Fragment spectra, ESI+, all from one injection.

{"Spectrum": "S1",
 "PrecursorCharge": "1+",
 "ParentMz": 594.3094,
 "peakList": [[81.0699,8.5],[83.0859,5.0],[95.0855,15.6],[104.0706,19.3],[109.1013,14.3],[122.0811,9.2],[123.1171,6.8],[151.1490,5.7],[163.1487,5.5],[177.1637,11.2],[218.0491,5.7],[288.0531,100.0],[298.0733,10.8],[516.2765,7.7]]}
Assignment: Ion formula C27H48NO13+; adduct and structure open. This scan alone may not settle the call. Retention time: 3.8 min.

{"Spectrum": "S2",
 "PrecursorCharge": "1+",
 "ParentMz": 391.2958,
 "peakList": [[71.0858,11.6,"C5H11+"],[81.0700,11.2,"C6H9+"],[96.0444,29.6,"C5H6NO+"],[110.0601,16.0,"C6H8NO+"],[135.0804,30.8,"C9H11O+"],[149.0234,79.8,"C8H5O3+"],[150.0913,50.0,"C9H12NO+"],[163.1117,15.7,"C11H15O+"],[166.1227,22.5,"C10H16NO+"],[178.1223,11.0,"C11H16NO+"],[300.2309,15.0,"C20H30NO+ (C3H9NO2 lost)"],[328.2267,100.0,"C21H30NO2+ (C2H9NO lost)"],[329.2303,11.7],[346.2379,39.1,"C21H32NO3+ (C2H7N lost)"]]}
Assignment: Best ion formula, uncertain: C23H39N2O3+. This scan alone may not settle the call. Estimated probability 0.73. Retention time: 3.8 min.

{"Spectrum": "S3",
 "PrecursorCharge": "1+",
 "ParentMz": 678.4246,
 "peakList": [[55.0547,17.7,"C4H7+"],[83.0492,18.1,"C5H7O+"],[101.0597,20.6,"C5H9O2+"],[119.0856,14.6,"C9H11+"],[126.0220,100.0,"C2H8NO3S+"],[147.0804,7.8,"C10H11O+"],[165.0911,16.3,"C10H13O2+"],[183.1016,20.3,"C10H15O3+"],[192.0325,14.5,"C6H10NO4S+"],[208.0638,14.9,"C7H14NO4S+"],[266.0690,12.6,"C9H16NO6S+"],[290.1052,17.4,"C12H20NO5S+"],[308.1156,91.5,"C12H22NO6S+"],[326.1264,26.2,"C12H24NO7S+"]]}
Assignment: Best ion formula, uncertain: C34H64NO10S+. Estimated probability 0.65. Retention time: 3.8 min.

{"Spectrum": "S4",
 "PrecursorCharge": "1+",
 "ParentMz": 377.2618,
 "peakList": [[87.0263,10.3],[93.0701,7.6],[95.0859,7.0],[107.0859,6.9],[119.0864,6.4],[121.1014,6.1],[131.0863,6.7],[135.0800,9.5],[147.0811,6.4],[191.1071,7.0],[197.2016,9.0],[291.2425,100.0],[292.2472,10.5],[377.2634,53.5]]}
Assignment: By mass alone: 131.0863 C10H11+, 121.1014 C9H13+, 107.0859 C8H11+, 95.0859 C7H11+, 93.0701 C7H9+. Tentative formulas, best first: C22H37N2OS+ (score 0.30, explains 82%). Retention time: 3.8 min.

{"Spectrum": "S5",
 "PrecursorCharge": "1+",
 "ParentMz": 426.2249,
 "peakList": [[112.9996,0.7],[246.1099,33.3,"C12H17NNaO3+"],[247.1133,2.0],[276.1201,20.3,"C13H19NNaO4+"],[277.1238,1.4],[408.2155,0.7],[426.2251,100.0,"C23H33NNaO5+ precursor"]]}
Assignment: Ion C23H33NNaO5+, likely [M+Na]+ of C23H33NO5; structure open. Estimated probability 0.73. Retention time: 3.8 min.

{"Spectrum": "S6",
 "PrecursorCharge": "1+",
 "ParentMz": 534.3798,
 "peakList": [[56.0500,9.1,"C3H6N+"],[104.0706,100.0,"C4H10NO2+"],[122.0811,2.2],[534.3788,56.5,"C31H52NO6+ precursor"]]}
Assignment: Best ion formula, uncertain: C31H52NO6+. Estimated probability 0.77. Retention time: 3.8 min.

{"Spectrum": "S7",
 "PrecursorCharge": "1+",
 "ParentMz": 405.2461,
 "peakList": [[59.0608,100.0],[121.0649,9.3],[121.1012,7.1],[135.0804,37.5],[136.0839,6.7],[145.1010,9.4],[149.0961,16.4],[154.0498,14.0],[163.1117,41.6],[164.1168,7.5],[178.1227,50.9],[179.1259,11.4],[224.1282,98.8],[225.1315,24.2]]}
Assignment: Ion C23H34NO5+, likely [M+H]+ of C23H33NO5; structure open. The selected precursor is its M+1 isotope peak. Estimated probability 0.74. Retention time: 3.8 min.

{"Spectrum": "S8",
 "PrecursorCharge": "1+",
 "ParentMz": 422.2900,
 "peakList": [[76.0758,96.5,"C3H10NO+"],[119.0859,11.3,"C9H11+"],[121.0649,29.6,"C8H9O+"],[121.1016,10.9,"C9H13+"],[135.0804,100.0,"C9H11O+"],[145.1014,13.3,"C11H13+"],[149.0960,77.1,"C10H13O+"],[161.0963,31.8,"C11H13O+"],[177.0909,9.9,"C11H13O2+"],[201.1272,32.6,"C14H17O+"],[252.0905,25.8],[270.1015,10.5],[290.0645,10.9],[422.2927,9.3,"C24H40NO5+ precursor"]]}
Assignment: Best ion formula, uncertain: C24H40NO5+. Estimated probability 0.58. Retention time: 3.8 min.
Structure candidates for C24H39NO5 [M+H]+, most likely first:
  CC1C(=CC(=O)N(C)CCO)CCC2C3(C)CCC(O)C(C)(C)C3C(=O)C(O)C12C: 0.10
  COC(=O)C1(C)C(O)CCC2(C)C3CCC(=CC(=O)N(C)CCO)C(C)C3CCC21: 0.05
  Erythrophleine, CNCCOC(=O)C=C1CCC2C(C(O)CC3C(C)(C(=O)OC)CCCC23C)C1C: 0.03
  something else: 0.82

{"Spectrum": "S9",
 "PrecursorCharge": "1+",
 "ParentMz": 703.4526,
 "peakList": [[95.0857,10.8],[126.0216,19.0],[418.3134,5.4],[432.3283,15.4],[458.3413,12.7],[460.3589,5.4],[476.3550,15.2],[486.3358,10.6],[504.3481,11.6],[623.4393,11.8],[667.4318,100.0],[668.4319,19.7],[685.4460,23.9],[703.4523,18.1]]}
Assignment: Precursor loses 2 H2O to 667.4318. By mass alone: 95.0857 C7H11+. Retention time: 3.8 min.

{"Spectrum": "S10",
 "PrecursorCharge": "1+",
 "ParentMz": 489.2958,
 "peakList": [[73.0287,20.8,"C3H5O2+"],[76.0759,7.8,"C3H10NO+"],[81.0702,9.5,"C6H9+"],[89.0597,16.4],[95.0856,15.6,"C7H11+"],[109.1013,8.4,"C8H13+"],[119.0856,9.6,"C9H11+"],[135.0803,16.7,"C9H11O+"],[161.0962,9.8,"C11H13O+"],[163.1119,21.7,"C11H15O+"],[183.1015,13.9,"C10H15O3+"],[192.1382,100.0,"C12H18NO+"],[220.1339,42.3,"C13H18NO2+"],[354.2426,23.3,"C23H32NO2+"]]}
Assignment: Best ion formula, uncertain: C27H41N2O6+. Estimated probability 0.68. Retention time: 3.8 min.
Structure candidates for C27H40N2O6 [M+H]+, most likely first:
  CCOC(=O)C(CCC1CCCCC1)C1C(=O)N(CC(=O)OC(C)(C)C)c2ccccc2OC1N: 0.12
  something else: 0.88

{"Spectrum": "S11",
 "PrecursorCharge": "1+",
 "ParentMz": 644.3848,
 "peakList": [[57.0703,11.4,"C4H9+"],[71.0858,11.8,"C5H11+"],[85.0285,11.7,"C4H5O2+"],[85.1013,7.4,"C6H13+"],[91.0390,10.5,"C3H7O3+"],[95.0855,12.7,"C7H11+"],[109.1012,7.9,"C8H13+"],[127.0390,7.4,"C6H7O3+"],[145.0497,8.9,"C6H9O4+"],[163.0601,7.7,"C6H11O5+"],[211.2056,25.4,"C14H27O+"],[285.2420,100.0,"C17H33O3+"],[286.2454,9.5],[303.2524,31.2,"C17H35O4+"]]}
Assignment: Best ion formula, uncertain: C29H58NO14+. Retention time: 3.8 min.

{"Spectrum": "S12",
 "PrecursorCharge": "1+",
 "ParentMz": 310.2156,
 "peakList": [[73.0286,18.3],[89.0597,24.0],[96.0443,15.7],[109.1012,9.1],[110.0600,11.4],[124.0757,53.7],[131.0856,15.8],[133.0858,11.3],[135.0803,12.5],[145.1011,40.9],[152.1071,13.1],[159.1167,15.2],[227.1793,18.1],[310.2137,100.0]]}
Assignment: By mass alone: 159.1167 C12H15+, 152.1071 C9H14NO+, 145.1011 C11H13+, 135.0803 C9H11O+, 133.0858 C6H13O3+, 131.0856 C10H11+, 124.0757 C7H10NO+, 110.0600 C6H8NO+, 109.1012 C8H13+, 96.0443 C5H6NO+, 89.0597 C4H9O2+, 73.0286 C3H5O2+. Retention time: 3.8 min.

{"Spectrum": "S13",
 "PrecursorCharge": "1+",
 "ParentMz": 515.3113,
 "peakList": [[59.0608,27.9,"C2H7N2+"],[60.0448,8.6,"C2H6NO+"],[96.0444,5.1,"C5H6NO+"],[101.0709,100.0,"C4H9N2O+"],[109.0648,4.6,"C7H9O+"],[124.0756,4.8,"C7H10NO+"],[135.0804,17.3,"C9H11O+"],[149.0961,5.5,"C10H13O+"],[152.1071,4.3,"C9H14NO+"],[163.1118,18.2,"C11H15O+"],[192.1382,40.6,"C12H18NO+"],[220.1333,18.2,"C13H18NO2+"],[354.2428,12.4,"C23H32NO2+"],[382.2374,11.7,"C24H32NO3+"]]}
Assignment: Best ion formula, uncertain: C29H43N2O6+. Estimated probability 0.77. Retention time: 3.9 min.

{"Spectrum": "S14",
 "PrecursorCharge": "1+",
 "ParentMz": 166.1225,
 "peakList": [[55.0547,14.6,"C4H7+"],[81.0700,5.2,"C6H9+ (C4H7NO lost)"],[82.0289,6.7,"C4H4NO+ (C6H12 lost)"],[83.0856,38.1,"C6H11+ (C4H5NO lost)"],[84.0445,4.6,"C4H6NO+ (C6H10 lost)"],[84.9598,72.2],[96.0443,52.8,"C5H6NO+ (C5H10 lost)"],[102.9702,10.4],[109.1012,6.0,"C8H13+ (C2H3NO lost)"],[110.0600,11.5,"C6H8NO+ (C4H8 lost)"],[123.1167,7.4,"C9H15+ (HNCO lost)"],[124.0756,6.2,"C7H10NO+ (C3H6 lost)"],[124.0868,6.6],[166.1226,100.0,"C10H16NO+ precursor"]]}
Assignment: Ion formula C10H16NO+; adduct and structure open. Estimated probability 0.99. Retention time: 3.9 min.

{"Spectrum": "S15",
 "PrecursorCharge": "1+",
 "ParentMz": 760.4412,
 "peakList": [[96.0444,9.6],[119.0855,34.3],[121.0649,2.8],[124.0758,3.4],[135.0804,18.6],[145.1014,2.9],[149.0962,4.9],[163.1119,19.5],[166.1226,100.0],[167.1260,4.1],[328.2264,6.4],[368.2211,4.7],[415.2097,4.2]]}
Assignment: By mass alone: 166.1226 C10H16NO+, 163.1119 C11H15O+, 135.0804 C9H11O+, 119.0855 C9H11+, 96.0444 C5H6NO+. Retention time: 3.9 min.

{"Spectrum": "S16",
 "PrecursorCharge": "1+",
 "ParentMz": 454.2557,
 "peakList": [[159.0762,7.2],[203.1043,27.8,"C11H16NaO2+"],[214.1213,4.3,"C12H17NNaO+"],[244.1311,5.4,"C13H19NNaO2+"],[274.1411,6.9,"C14H21NNaO3+"],[394.2355,58.1,"C23H33NNaO3+ (C2H4O2 lost)"],[395.2392,6.6],[406.2352,9.6,"C24H33NNaO3+ (CH4O2 lost)"],[424.2457,19.8,"C24H35NNaO4+ (CH2O lost)"],[425.2438,1.8],[454.2565,100.0,"C25H37NNaO5+ precursor"]]}
Assignment: Best ion formula, uncertain: C25H37NNaO5+. Estimated probability 0.81. Retention time: 3.9 min.

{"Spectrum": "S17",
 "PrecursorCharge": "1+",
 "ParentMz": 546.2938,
 "peakList": [[57.0703,17.7,"C4H9+"],[71.0858,18.0,"C5H11+"],[81.0700,9.7,"C6H9+"],[85.1012,11.9,"C6H13+"],[95.0855,18.6,"C7H11+"],[97.1012,6.5,"C7H13+"],[109.1012,11.1,"C8H13+"],[111.1168,5.7,"C8H15+"],[123.1168,6.8,"C9H15+"],[211.2056,31.4,"C14H27O+"],[229.2162,6.3,"C14H29O2+"],[285.2419,100.0,"C17H33O3+"],[286.2453,8.6],[303.2523,15.1,"C17H35O4+"]]}
Assignment: Tentatively the lipid SQMG 14:0 (C23H44O11S, [M+NH4]+). Estimated probability 0.65. Retention time: 3.9 min.

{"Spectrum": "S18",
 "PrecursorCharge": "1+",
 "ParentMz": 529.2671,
 "peakList": [[57.0703,26.5,"C4H9+"],[69.0701,8.2,"C5H9+"],[71.0858,25.5,"C5H11+"],[81.0700,12.1,"C6H9+"],[85.1012,17.0,"C6H13+"],[95.0855,24.6,"C7H11+"],[97.1012,8.3,"C7H13+"],[109.1011,13.9,"C8H13+"],[111.1168,6.6,"C8H15+"],[123.1168,10.4,"C9H15+"],[211.2056,33.1,"C14H27O+"],[229.2160,8.2,"C14H29O2+"],[285.2418,100.0,"C17H33O3+"],[286.2456,6.7]]}
Assignment: Probably SQMG 14:0, C23H44O11S, as [M+H]+. Estimated probability 0.81. Retention time: 3.9 min.

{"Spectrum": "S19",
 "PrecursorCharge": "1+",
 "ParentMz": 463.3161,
 "peakList": [[104.0706,6.5,"C4H10NO2+"],[121.0648,5.6,"C8H9O+"],[135.0804,27.6,"C9H11O+"],[145.1012,6.6,"C11H13+"],[149.0962,8.9,"C10H13O+"],[163.1117,39.3,"C11H15O+"],[168.0654,5.2,"C8H10NO3+"],[192.1382,54.5,"C12H18NO+"],[222.1491,6.7,"C13H20NO2+"],[238.1438,100.0,"C13H20NO3+"],[239.1471,6.7],[268.1538,6.5,"C14H22NO4+"],[336.2321,7.4,"C23H30NO+"],[400.2477,7.8,"C24H34NO4+ (C2H9NO lost)"]]}
Assignment: Best ion formula, uncertain: C26H43N2O5+. Estimated probability 0.79. Retention time: 3.9 min.

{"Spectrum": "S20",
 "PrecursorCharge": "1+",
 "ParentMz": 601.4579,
 "peakList": [[55.0547,3.0,"C4H7+"],[72.0809,6.5,"C4H10N+"],[95.0858,4.6,"C7H11+"],[109.1011,4.1,"C8H13+"],[119.0855,2.8,"C9H11+"],[133.1011,3.2,"C10H13+"],[152.1075,3.4,"C9H14NO+"],[168.1016,6.1,"C9H14NO2+"],[177.1641,3.5,"C13H21+"],[464.3510,5.7,"C28H48O5+•"],[482.3629,15.5,"C31H48NO3+"],[542.3824,11.8,"C33H52NO5+ (C3H9N lost)"],[583.4200,3.4,"C36H57NO5+•"],[601.4576,100.0,"C36H61N2O5+ precursor"]]}
Assignment: Best ion formula, uncertain: C36H61N2O5+. Estimated probability 0.58. Retention time: 3.9 min.

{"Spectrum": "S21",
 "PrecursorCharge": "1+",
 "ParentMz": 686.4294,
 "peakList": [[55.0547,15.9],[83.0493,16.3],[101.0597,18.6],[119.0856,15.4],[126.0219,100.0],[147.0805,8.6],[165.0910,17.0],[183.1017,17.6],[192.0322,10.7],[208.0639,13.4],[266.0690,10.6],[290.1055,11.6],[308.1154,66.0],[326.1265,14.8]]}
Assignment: By mass alone: 119.0856 C9H11+, 101.0597 C5H9O2+, 83.0493 C5H7O+, 55.0547 C4H7+. Retention time: 3.9 min.

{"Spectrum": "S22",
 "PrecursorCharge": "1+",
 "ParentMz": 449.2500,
 "peakList": [[95.0854,2.5,"C7H11+"],[132.0658,2.6],[135.0804,6.4,"C9H11O+"],[163.1116,3.8,"C11H15O+"],[192.1381,2.2],[238.1435,5.0],[267.1201,4.5,"C12H20NaO5+"],[268.1532,2.6],[269.1353,9.4,"C12H22NaO5+"],[299.1457,10.1,"C13H24NaO6+"],[343.1888,5.2],[414.2616,2.6],[417.2247,7.3,"C22H34NaO6+ (CH4O lost)"],[449.2507,100.0,"C23H38NaO7+ precursor"]]}
Assignment: Ion C23H38NaO7+, likely [M+Na]+ of C23H38O7; structure open. Estimated probability 0.79. Retention time: 3.9 min.

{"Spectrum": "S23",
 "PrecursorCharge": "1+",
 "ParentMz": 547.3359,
 "peakList": [[60.0560,19.8],[83.0493,14.8,"C5H7O+"],[95.0855,18.7,"C7H11+"],[109.1012,16.1,"C8H13+"],[135.0804,47.1,"C9H11O+"],[149.0962,17.0,"C10H13O+"],[150.0911,23.6,"C9H12NO+"],[163.1115,22.5,"C11H15O+"],[220.1696,100.0,"C14H22NO+"],[248.1644,27.6,"C15H22NO2+"],[250.1800,22.4,"C15H24NO2+"],[285.2422,20.4,"C17H33O3+"],[382.2740,60.7,"C25H36NO2+"],[410.2682,14.7,"C26H36NO3+"]]}
Assignment: Best ion formula, uncertain: C30H47N2O7+. This scan alone may not settle the call. Estimated probability 0.77. Retention time: 4.0 min.

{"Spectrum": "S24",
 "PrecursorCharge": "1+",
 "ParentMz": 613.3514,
 "peakList": [[95.0856,15.6,"C7H11+"],[109.1012,9.2,"C8H13+"],[123.1169,6.5,"C9H15+"],[205.1948,8.7,"C15H25+"],[280.0627,10.6,"C13H14NO4S+"],[282.0793,23.7,"C13H16NO4S+"],[300.0889,8.0,"C13H18NO5S+"],[322.1106,7.2,"C16H20NO4S+"],[350.1422,9.5,"C18H24NO4S+"],[362.1424,10.7],[500.2832,100.0,"C29H42NO4S+"],[501.2866,14.3],[518.2933,32.4,"C29H44NO5S+ (C2H9NO3 lost)"],[536.3038,12.5,"C29H46NO6S+ (C2H7NO2 lost)"]]}
Assignment: Ion C31H53N2O8S+, likely [M+NH4]+ of C31H49NO8S; structure open. Estimated probability 0.79. Retention time: 4.0 min.

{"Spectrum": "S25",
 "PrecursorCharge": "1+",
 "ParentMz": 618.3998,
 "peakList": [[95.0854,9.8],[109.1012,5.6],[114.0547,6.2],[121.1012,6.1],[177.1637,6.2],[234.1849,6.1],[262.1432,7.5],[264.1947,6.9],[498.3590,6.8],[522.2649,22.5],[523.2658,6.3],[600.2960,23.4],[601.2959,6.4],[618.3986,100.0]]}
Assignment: By mass alone: 121.1012 C9H13+, 114.0547 C5H8NO2+, 109.1012 C8H13+, 95.0854 C7H11+. Retention time: 4.0 min.

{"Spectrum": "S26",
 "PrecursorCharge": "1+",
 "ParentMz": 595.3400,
 "peakList": [[95.0855,33.7,"C7H11+"],[109.1011,31.1,"C8H13+"],[121.1011,22.9,"C9H13+"],[133.1011,20.9,"C10H13+"],[163.1482,34.4,"C12H19+"],[177.1637,55.7,"C13H21+"],[204.0324,22.0,"C7H10NO4S+"],[205.1950,28.1,"C15H25+"],[206.0481,20.0,"C7H12NO4S+"],[218.0481,27.8,"C8H12NO4S+"],[282.0789,19.9,"C13H16NO4S+"],[338.1412,25.5,"C17H24NO4S+"],[500.2823,79.8,"C29H42NO4S+ (C2H9NO3 lost)"],[518.2932,100.0,"C29H44NO5S+ (C2H7NO2 lost)"]]}
Assignment: Best ion formula, uncertain: C31H51N2O7S+. Another ion of the same compound would help confirm this. Estimated probability 0.77. Retention time: 4.0 min.

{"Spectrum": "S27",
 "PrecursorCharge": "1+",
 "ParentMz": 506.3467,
 "peakList": [[81.0699,10.7,"C6H9+"],[95.0855,22.4,"C7H11+"],[109.1011,16.3,"C8H13+"],[121.1010,7.6,"C9H13+"],[123.1167,9.6,"C9H15+"],[151.1480,7.1,"C11H19+"],[162.0913,21.8,"C10H12NO+"],[205.1950,10.3,"C15H25+"],[382.3102,16.8,"C26H40NO+"],[410.3056,13.0,"C27H40NO2+ (C2H8O4 lost)"],[428.3157,32.0,"C27H42NO3+ (C2H6O3 lost)"],[446.3262,66.9,"C27H44NO4+ (C2H4O2 lost)"],[447.3299,8.9],[506.3472,100.0,"C29H48NO6+ precursor"]]}
Assignment: Ion C29H48NO6+, likely [M+H]+ of C29H47NO6; structure open. Estimated probability 0.83. Retention time: 4.0 min.

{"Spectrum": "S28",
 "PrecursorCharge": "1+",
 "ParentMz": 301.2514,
 "peakList": [[69.0701,61.8,"C5H9+"],[81.0700,74.3,"C6H9+"],[89.0596,100.0],[93.0698,66.7,"C7H9+"],[95.0855,80.8,"C7H11+"],[107.0854,72.0,"C8H11+"],[109.1011,80.2,"C8H13+"],[119.0855,62.7,"C9H11+"],[121.1009,56.5,"C9H13+"],[133.0858,53.6],[135.1166,70.9,"C10H15+"],[147.1167,76.9,"C11H15+"],[173.1321,56.5,"C13H17+"],[301.2527,61.2,"C21H33O+ precursor"]]}
Assignment: Best ion formula, uncertain: C21H33O+. Estimated probability 0.89. Retention time: 4.0 min.

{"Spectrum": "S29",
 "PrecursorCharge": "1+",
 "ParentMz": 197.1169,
 "peakList": [[67.0545,18.5,"C5H7+"],[69.0701,19.6,"C5H9+"],[79.0543,24.5,"C6H7+"],[81.0699,22.7,"C6H9+"],[93.0698,29.7,"C7H9+"],[107.0854,100.0,"C8H11+ (C3H6O3 lost)"],[109.1011,19.8,"C8H13+ (C3H4O3 lost)"],[111.0440,21.9,"C6H7O2+ (C5H10O lost)"],[125.0960,29.2,"C8H13O+ (C3H4O2 lost)"],[133.1011,54.9,"C10H13+ (CH2O2 + H2O lost)"],[153.0909,63.8,"C9H13O2+ (C2H4O lost)"],[167.1066,35.4,"C10H15O2+ (CH2O lost)"],[179.1065,25.5,"C11H15O2+ (H2O lost)"],[197.1172,23.0,"C11H17O3+ precursor"]]}
Assignment: [M+H]+ of C11H16O3; a weak lead is Loliolide, CC1(C)CC(O)CC2(C)OC(=O)C=C12 or something close to it. Estimated probability 0.62. Retention time: 4.0 min.
Structure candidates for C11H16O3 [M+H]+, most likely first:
  Loliolide, CC1(C)CC(O)CC2(C)OC(=O)C=C12: 0.35
  9-ethyl-8-hydroxy-4-oxatricyclo[5.2.1.02,6]decan-3-one, CCC1C(O)C2CC1C1C(=O)OCC21: 0.05
  8-ethyl-9-hydroxy-4-oxatricyclo[5.2.1.02,6]decan-3-one, CCC1C(O)C2CC1C1COC(=O)C21: 0.04
  8-hydroxy-5,5-dimethyl-4-oxatricyclo[5.2.1.02,6]decan-3-one, CC1(C)OC(=O)C2C3CC(O)C(C3)C21: 0.04
  something else: 0.52

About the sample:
Source given for the study: environmental samples
Mass spectrometer: Q Exactive
Preparation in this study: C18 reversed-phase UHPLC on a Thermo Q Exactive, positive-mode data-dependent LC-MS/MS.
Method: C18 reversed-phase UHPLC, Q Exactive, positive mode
Study: EMP 500 Metabolomics
